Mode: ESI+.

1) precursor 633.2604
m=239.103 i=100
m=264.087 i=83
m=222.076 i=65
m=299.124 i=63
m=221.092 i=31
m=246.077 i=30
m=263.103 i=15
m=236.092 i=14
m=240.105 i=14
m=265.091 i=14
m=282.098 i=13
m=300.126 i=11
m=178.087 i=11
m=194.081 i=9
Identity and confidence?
Tentative composition C26H41N4O14+. Confidence 0.77. Retention 1.7 min.
Peaks: 178.087: C10H12NO2+; 194.081: C10H12NO3+; 221.092: C11H13N2O3+; 222.076: C11H12NO4+; 236.092: C12H14NO4+; 239.103: C11H15N2O4+; 246.077: C13H12NO4+; 263.103: C13H15N2O4+; 264.087: C13H14NO5+; 282.098: C13H16NO6+; 299.124: C13H19N2O6+

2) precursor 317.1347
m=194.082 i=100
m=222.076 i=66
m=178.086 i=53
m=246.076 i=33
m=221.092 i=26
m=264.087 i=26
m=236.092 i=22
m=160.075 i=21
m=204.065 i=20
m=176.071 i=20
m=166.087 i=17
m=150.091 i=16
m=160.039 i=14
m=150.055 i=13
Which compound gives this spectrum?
Tentative composition C13H21N2O7+. Confidence 0.61. Retention 1.7 min.
Peaks: 150.055: C8H8NO2+; 150.091: C9H12NO+; 160.039: C9H6NO2+; 160.075: C10H10NO+; 166.087: C9H12NO2+; 176.071: C10H10NO2+; 178.086: C10H12NO2+; 194.082: C10H12NO3+; 204.065: C11H10NO3+; 221.092: C11H13N2O3+; 222.076: C11H12NO4+; 236.092: C12H14NO4+; 246.076: C13H12NO4+; 264.087: C13H14NO5+

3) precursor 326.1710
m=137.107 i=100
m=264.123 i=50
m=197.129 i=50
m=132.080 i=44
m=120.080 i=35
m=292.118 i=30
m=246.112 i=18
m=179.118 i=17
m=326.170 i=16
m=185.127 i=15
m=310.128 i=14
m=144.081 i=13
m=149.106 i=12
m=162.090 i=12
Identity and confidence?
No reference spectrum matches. Candidate ion formulas, none certain: C15H24N3O5+ 0.82. Top candidate: [M+H]+ of C15H23N3O5. Under C15H24N3O5+: fragment formulas: 264.123 C14H18NO4+, 246.112 C14H16NO3+, 197.129 C10H17N2O2+, 185.127 C9H17N2O2+, 179.118 C10H15N2O+, 162.090 C10H12NO+, 144.081 C10H10N+, 137.107 C8H13N2+, 132.080 C9H10N+, 120.080 C8H10N+. Mass differences fit C5H7NO3 to 197.129. Retention 1.7 min.

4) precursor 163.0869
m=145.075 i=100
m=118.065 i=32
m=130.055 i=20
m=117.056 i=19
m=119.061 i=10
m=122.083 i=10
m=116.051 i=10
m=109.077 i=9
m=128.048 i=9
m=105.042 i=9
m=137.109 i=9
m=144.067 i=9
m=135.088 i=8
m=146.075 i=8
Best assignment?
Ion C9H11N2O+, likely [M+H]+ of C9H10N2O; structure open. Confidence 0.88. Retention 1.7 min.
Peaks: 109.077: C6H9N2+; 117.056: C8H7N+•; 118.065: C8H8N+; 119.061: C7H7N2+; 122.083: C7H10N2+•; 128.048: C9H6N+; 145.075: C9H9N2+

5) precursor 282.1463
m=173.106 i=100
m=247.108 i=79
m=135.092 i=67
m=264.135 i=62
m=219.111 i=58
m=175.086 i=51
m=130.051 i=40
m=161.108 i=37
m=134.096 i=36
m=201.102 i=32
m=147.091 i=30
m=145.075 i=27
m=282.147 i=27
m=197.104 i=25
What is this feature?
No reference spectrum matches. Candidate ion formulas, none certain: C13H20N3O4+ 0.54. Top candidate: [M+H]+ of C13H19N3O4. Under C13H20N3O4+: assigned ions: 264.135 C13H18N3O3+, 247.108 C13H15N2O3+, 201.102 C12H13N2O+, 175.086 C10H11N2O+, 173.106 C11H13N2+, 161.108 C10H13N2+, 145.075 C9H9N2+, 134.096 C9H12N+, 130.051 C5H8NO3+. Mass differences fit H2O to 264.135, H2O + NH3 to 247.108. Retention 1.7 min.

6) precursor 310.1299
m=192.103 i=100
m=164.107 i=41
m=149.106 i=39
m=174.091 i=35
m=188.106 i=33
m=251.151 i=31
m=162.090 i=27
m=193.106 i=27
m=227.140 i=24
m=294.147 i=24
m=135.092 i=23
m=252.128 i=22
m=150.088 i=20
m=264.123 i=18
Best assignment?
Tentative composition C15H20NO6+. A better scan would help confirm this. Retention 1.8 min.

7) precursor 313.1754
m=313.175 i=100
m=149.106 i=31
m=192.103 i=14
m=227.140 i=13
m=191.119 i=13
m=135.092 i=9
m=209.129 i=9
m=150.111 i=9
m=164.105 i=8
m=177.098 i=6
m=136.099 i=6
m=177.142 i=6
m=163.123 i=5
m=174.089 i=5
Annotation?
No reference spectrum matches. Candidate ion formulas, none certain: C15H25N2O5+ 0.32. Fragments with one fitting formula: 163.123 C10H15N2+. Retention 1.8 min.

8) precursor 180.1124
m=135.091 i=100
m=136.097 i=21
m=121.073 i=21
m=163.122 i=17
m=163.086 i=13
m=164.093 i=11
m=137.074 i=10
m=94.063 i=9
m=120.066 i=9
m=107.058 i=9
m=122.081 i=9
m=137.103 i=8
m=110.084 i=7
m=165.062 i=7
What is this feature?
Tentative composition C9H14N3O+. Confidence 0.58. Retention 1.8 min.
Peaks: 163.086: C9H11N2O+

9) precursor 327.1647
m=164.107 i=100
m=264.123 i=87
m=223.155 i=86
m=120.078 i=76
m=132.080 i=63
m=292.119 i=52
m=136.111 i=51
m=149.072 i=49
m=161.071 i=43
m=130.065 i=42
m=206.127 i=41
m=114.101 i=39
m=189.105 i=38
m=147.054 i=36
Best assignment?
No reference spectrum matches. Formula: undetermined. Fragments with one fitting formula: 136.111 C9H14N+, 130.065 C9H8N+. Retention 1.8 min.

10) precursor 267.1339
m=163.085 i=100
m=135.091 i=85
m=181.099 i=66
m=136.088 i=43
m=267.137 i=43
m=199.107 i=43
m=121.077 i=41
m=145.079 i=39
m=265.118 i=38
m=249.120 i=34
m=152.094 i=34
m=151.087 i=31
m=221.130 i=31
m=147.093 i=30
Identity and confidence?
Ion C13H19N2O4+, likely [M+H]+ of C13H18N2O4; structure open. Confidence 0.78. Retention 1.9 min.
Peaks: 121.077: C7H9N2+; 136.088: C9H12O+•; 151.087: C8H11N2O+; 152.094: C8H12N2O+•; 163.085: C9H11N2O+; 199.107: C9H15N2O3+; 221.130: C12H17N2O2+

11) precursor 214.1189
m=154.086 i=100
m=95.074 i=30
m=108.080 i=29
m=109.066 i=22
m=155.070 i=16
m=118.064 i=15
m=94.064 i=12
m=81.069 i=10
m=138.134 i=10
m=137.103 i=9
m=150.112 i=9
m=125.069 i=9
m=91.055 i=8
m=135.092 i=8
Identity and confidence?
Tentative composition C9H16N3O3+. Confidence 0.66. Retention 1.9 min.
Peaks: 81.069: C6H9+; 91.055: C7H7+; 94.064: C6H8N+; 108.080: C7H10N+; 154.086: C8H12NO2+; 155.070: C8H11O3+

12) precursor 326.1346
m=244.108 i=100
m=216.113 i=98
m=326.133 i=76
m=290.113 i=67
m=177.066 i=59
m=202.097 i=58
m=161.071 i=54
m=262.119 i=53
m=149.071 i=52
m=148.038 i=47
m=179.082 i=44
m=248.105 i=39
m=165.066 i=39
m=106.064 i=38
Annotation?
Ion C14H20N3O6+, likely [M+H]+ of C14H19N3O6; structure open. Confidence 0.83. Retention 1.9 min.
Peaks: 106.064: C7H8N+; 148.038: C8H6NO2+; 149.071: C8H9N2O+; 161.071: C9H9N2O+; 165.066: C8H9N2O2+; 177.066: C9H9N2O2+; 179.082: C9H11N2O2+; 202.097: C11H12N3O+; 216.113: C12H14N3O+; 244.108: C13H14N3O2+; 262.119: C13H16N3O3+; 290.113: C14H16N3O4+; 326.133: C14H20N3O6+ (precursor)

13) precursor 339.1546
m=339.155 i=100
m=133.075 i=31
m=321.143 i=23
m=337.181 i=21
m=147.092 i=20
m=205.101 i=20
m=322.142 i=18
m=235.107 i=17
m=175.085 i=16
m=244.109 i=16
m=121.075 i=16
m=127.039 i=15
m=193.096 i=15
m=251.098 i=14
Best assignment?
Tentative composition C16H23N2O6+. A better scan would help confirm this. Confidence 0.67. Retention 2.0 min.
Peaks: 121.075: C7H9N2+; 127.039: C6H7O3+; 133.075: C8H9N2+; 175.085: C10H11N2O+; 193.096: C10H13N2O2+; 235.107: C12H15N2O3+; 244.109: C15H16O3+•; 321.143: C16H21N2O5+; 339.155: C16H23N2O6+ (precursor)

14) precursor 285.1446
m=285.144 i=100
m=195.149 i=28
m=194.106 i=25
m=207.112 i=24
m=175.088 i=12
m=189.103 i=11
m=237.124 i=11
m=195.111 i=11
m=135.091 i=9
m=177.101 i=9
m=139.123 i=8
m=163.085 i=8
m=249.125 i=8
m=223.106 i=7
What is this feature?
Ion C13H21N2O5+, likely [M+H]+ of C13H20N2O5; structure open. Confidence 0.88. Retention 2.0 min.
Peaks: 139.123: C8H15N2+; 177.101: C10H13N2O+; 189.103: C11H13N2O+; 195.149: C11H19N2O+; 207.112: C11H15N2O2+; 223.106: C11H15N2O3+; 237.124: C12H17N2O3+; 249.125: C13H17N2O3+; 285.144: C13H21N2O5+ (precursor)

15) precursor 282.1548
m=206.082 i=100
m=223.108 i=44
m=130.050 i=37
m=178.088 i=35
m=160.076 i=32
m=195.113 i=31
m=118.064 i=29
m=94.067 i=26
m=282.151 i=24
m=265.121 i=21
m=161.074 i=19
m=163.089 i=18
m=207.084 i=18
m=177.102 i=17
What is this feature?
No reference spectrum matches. Formula: undetermined. Retention 2.0 min.

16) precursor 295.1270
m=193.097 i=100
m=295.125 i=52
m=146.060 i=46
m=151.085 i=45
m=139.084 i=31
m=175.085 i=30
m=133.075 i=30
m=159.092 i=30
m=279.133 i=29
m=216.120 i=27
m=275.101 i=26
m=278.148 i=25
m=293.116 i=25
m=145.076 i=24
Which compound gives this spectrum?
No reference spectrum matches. Formula: undetermined. Mass differences fit C6H10O5 to 133.075. Retention 2.1 min.

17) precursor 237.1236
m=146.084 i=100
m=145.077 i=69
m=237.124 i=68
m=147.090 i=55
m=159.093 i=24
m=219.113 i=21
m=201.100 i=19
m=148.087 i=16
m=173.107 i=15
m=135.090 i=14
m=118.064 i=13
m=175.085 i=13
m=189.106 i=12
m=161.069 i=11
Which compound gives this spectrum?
Ion C12H17N2O3+, likely [M+H]+ of C12H16N2O3; structure open. Confidence 0.79. Retention 2.1 min.
Peaks: 118.064: C8H8N+; 145.077: C9H9N2+; 146.084: C9H10N2+•; 159.093: C10H11N2+; 173.107: C11H13N2+; 175.085: C10H11N2O+; 219.113: C12H15N2O2+; 237.124: C12H17N2O3+ (precursor)

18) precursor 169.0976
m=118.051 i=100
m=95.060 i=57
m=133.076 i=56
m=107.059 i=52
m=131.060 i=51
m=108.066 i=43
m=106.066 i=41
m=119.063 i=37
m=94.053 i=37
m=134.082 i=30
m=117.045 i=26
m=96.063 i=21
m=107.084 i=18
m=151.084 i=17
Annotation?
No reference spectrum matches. Formula: undetermined. Mass differences fit 2 H2O to 133.076. Fragments with one fitting formula: 95.060 C5H7N2+. Retention 2.1 min.

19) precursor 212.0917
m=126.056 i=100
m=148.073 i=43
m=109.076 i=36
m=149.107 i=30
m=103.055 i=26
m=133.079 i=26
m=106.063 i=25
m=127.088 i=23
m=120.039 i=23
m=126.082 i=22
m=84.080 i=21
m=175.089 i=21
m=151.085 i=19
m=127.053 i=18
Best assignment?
Ion C10H14NO4+, likely [M+H]+ of C10H13NO4; structure open. Retention 2.1 min.

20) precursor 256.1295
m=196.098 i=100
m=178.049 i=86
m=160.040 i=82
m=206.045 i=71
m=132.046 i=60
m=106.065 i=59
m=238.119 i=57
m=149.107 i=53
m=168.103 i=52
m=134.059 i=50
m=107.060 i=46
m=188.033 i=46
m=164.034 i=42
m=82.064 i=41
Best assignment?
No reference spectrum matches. Candidate ion formulas, none certain: C11H18N3O4+ 0.75. Top candidate: [M+H]+ of C11H17N3O4. Under C11H18N3O4+: assigned ions: 238.119 C11H16N3O3+, 196.098 C10H14NO3+, 178.049 C9H8NO3+, 164.034 C8H6NO3+, 160.040 C9H6NO2+, 149.107 C9H13N2+, 134.059 C8H8NO+, 107.060 C6H7N2+, 106.065 C7H8N+, 82.064 C5H8N+. Mass differences fit H2O to 238.119. Retention 2.1 min.

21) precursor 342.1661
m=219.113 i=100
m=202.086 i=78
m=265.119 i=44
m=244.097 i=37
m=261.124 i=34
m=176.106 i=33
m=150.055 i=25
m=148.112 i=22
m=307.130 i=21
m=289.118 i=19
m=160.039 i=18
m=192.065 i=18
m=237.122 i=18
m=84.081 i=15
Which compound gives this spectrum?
Tentative composition C15H24N3O6+. Confidence 0.61. Retention 2.1 min.
Peaks: 84.081: C5H10N+; 148.112: C10H14N+; 150.055: C8H8NO2+; 160.039: C9H6NO2+; 176.106: C11H14NO+; 192.065: C10H10NO3+; 202.086: C12H12NO2+; 219.113: C12H15N2O2+; 237.122: C12H17N2O3+; 244.097: C14H14NO3+; 261.124: C14H17N2O3+; 265.119: C13H17N2O4+; 289.118: C15H17N2O4+; 307.130: C15H19N2O5+

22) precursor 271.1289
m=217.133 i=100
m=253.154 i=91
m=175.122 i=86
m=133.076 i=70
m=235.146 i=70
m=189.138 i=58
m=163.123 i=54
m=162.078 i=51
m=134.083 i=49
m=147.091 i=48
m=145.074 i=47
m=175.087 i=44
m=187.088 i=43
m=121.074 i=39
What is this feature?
Ion C12H19N2O5+, likely [M+H]+ of C12H18N2O5; structure open. Confidence 0.76. Retention 2.2 min.
Structure candidates for C12H18N2O5 [M+H]+, most likely first: OCC(O)C=Cc1cnc(CC(O)C(O)CO)cn1, p=0.12; not listed, p=0.88
Peaks: 133.076: C8H9N2+; 134.083: C8H10N2+•; 162.078: C9H10N2O+•; 163.123: C10H15N2+; 175.087: C10H11N2O+; 175.122: C11H15N2+; 187.088: C11H11N2O+

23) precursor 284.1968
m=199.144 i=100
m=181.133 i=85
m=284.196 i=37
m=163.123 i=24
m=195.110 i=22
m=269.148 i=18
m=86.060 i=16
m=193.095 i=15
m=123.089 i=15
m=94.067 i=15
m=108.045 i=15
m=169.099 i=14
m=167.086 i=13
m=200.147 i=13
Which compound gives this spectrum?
Tentative composition C14H26N3O3+. Confidence 0.54. Retention 2.2 min.
Peaks: 86.060: C4H8NO+; 108.045: C6H6NO+; 163.123: C10H15N2+; 181.133: C10H17N2O+; 199.144: C10H19N2O2+; 284.196: C14H26N3O3+ (precursor)

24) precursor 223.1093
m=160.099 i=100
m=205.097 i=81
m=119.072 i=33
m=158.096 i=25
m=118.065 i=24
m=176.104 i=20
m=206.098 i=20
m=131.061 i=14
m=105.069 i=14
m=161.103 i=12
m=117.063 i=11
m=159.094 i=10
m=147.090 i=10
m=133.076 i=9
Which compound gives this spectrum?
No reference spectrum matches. Candidate ion formulas, none certain: C11H15N2O3+ 0.26. Mass differences fit CH2O2 + H2O to 159.094. Fragments with one fitting formula: 158.096 C11H12N+. Retention 2.2 min.

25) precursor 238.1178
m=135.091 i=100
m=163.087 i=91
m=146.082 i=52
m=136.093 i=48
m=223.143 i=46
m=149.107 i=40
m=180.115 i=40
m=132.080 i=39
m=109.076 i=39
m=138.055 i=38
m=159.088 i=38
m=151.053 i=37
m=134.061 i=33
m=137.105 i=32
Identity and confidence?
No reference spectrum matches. Candidate ion formulas, none certain: C11H16N3O3+ 0.22. Mass differences fit C2H5NO2 to 163.087, C5H7NO3 to 109.076. Fragments with one fitting formula: 146.082 C6H12NO3+, 109.076 C6H9N2+. Retention 2.2 min.

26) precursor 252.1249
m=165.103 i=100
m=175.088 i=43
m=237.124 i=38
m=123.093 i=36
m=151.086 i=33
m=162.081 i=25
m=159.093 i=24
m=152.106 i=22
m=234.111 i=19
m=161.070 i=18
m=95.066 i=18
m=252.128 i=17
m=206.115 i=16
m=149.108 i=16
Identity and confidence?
Tentative composition C13H18NO4+. The call may need more than this one scan. Some main peaks are unassigned, so the spectrum may be mixed. Retention 2.3 min.

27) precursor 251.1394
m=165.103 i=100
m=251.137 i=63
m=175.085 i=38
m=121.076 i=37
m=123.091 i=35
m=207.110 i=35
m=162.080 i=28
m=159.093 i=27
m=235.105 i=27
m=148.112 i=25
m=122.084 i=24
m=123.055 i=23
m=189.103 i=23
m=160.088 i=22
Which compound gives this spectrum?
Tentative composition C13H19N2O3+. Confidence 0.54. Retention 2.3 min.
Peaks: 121.076: C7H9N2+; 122.084: C7H10N2+•; 123.055: C6H7N2O+; 123.091: C7H11N2+; 148.112: C10H14N+; 160.088: C11H12O+•; 165.103: C9H13N2O+; 175.085: C10H11N2O+; 189.103: C11H13N2O+; 251.137: C13H19N2O3+ (precursor)

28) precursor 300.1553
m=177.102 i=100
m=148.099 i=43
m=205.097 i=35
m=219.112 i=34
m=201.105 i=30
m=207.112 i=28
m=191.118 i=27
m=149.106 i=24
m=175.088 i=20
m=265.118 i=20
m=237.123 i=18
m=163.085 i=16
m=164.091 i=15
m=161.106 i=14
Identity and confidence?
Tentative composition C13H22N3O5+. Confidence 0.57. Retention 2.3 min.
Peaks: 148.099: C9H12N2+•; 149.106: C9H13N2+; 161.106: C10H13N2+; 163.085: C9H11N2O+; 164.091: C6H14NO4+; 175.088: C10H11N2O+; 177.102: C10H13N2O+; 191.118: C11H15N2O+; 205.097: C11H13N2O2+; 207.112: C11H15N2O2+; 219.112: C12H15N2O2+; 237.123: C12H17N2O3+; 265.118: C13H17N2O4+

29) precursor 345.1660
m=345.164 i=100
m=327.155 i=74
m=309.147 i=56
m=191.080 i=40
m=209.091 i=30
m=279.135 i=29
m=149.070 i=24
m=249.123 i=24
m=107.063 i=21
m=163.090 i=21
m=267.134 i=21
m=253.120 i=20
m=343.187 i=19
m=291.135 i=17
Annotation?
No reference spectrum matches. Formula: undetermined. Mass differences fit H2O to 327.155, 3 H2O to 291.135. Retention 2.4 min.

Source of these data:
Organism: Solanum tuberosum
MS platform: maXis Impact
Material: potato tuber
Strain: Mountain Rose
Flesh color: Red
Treatment: Chips
Method: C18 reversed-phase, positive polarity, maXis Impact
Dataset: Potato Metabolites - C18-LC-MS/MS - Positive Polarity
Tags: Potato metabolites
